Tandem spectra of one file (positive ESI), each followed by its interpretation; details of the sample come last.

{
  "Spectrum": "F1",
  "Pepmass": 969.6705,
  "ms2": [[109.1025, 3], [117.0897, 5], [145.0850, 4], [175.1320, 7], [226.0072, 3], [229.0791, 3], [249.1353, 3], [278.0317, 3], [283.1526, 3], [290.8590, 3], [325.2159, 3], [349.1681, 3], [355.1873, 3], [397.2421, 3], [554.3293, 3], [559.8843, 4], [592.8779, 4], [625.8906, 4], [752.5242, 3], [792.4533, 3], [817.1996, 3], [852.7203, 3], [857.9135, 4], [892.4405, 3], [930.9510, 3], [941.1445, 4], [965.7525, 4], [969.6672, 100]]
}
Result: Ion formula C48H98NaO17+; adduct and structure open. This ion alone may not settle the call. It comes off at 6.4 min.

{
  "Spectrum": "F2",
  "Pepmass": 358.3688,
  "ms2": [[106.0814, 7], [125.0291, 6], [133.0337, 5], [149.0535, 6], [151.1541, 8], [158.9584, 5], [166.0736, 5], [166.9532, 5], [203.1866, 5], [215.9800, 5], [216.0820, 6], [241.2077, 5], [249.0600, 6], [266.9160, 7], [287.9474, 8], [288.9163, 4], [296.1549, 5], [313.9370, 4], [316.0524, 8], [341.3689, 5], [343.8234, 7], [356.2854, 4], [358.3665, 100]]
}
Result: Ion formula probably C22H48NO2+. It comes off at 6.4 min.

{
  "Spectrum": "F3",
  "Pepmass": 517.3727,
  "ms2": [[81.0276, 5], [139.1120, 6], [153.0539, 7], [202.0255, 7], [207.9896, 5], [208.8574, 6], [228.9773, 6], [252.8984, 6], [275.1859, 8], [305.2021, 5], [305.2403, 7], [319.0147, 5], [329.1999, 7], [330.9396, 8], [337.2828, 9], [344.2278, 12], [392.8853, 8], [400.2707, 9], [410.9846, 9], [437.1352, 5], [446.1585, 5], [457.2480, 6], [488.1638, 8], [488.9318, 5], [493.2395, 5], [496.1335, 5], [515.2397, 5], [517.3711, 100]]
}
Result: Ion formula C26H54NaO8+; adduct and structure open. This ion alone may not settle the call. It comes off at 6.5 min.

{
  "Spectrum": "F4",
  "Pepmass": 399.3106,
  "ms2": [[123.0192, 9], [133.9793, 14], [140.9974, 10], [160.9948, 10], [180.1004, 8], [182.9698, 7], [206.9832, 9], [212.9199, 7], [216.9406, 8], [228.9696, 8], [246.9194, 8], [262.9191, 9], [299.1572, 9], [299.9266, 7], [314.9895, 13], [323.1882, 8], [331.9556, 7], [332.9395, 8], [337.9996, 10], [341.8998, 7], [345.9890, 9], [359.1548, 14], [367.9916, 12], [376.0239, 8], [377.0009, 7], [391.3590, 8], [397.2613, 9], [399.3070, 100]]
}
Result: Ion formula probably C21H44NaO5+. This ion alone may not settle the call. It comes off at 6.5 min.

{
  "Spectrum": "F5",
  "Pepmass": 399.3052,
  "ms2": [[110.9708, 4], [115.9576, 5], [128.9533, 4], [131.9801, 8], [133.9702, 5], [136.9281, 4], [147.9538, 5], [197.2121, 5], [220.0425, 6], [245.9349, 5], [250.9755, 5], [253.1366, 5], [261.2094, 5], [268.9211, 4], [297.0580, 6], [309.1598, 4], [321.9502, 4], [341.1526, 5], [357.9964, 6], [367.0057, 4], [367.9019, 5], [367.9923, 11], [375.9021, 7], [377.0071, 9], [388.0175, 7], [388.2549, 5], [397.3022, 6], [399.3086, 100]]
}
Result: Ion formula probably C21H44NaO5+. This ion alone may not settle the call. It comes off at 6.6 min.

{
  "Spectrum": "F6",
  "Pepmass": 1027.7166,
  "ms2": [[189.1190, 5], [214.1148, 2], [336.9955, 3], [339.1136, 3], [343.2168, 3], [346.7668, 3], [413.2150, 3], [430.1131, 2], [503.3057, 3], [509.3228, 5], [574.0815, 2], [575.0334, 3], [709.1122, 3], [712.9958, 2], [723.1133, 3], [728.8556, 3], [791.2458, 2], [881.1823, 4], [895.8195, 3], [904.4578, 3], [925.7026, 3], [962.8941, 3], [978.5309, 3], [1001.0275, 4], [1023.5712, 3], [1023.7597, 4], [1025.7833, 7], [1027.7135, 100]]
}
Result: Ion formula probably C51H104NaO18+. This ion alone may not settle the call. It comes off at 6.6 min.

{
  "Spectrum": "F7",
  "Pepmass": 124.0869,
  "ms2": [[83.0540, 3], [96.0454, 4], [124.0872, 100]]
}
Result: Ion formula probably C6H10N3+. A better scan would help confirm this. It comes off at 6.7 min.

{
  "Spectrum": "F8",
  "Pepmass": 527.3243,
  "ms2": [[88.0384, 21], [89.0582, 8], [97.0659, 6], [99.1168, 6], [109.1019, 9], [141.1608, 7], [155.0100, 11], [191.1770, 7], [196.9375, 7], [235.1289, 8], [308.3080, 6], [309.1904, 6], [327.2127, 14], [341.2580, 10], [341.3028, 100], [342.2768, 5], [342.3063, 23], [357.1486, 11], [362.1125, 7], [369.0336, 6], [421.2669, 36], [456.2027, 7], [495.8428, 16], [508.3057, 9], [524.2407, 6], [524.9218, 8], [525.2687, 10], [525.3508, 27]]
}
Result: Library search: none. No formula scored well. By mass alone: 109.1019 C8H13+, 99.1168 C7H15+, 97.0659 C6H9O+, 88.0384 C3H6NO2+. It comes off at 6.7 min.

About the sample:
MS platform: impact
Run type: blank
Method: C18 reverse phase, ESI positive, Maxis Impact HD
Project: Malawi Legume Study
Keywords: Stool, metabolomics
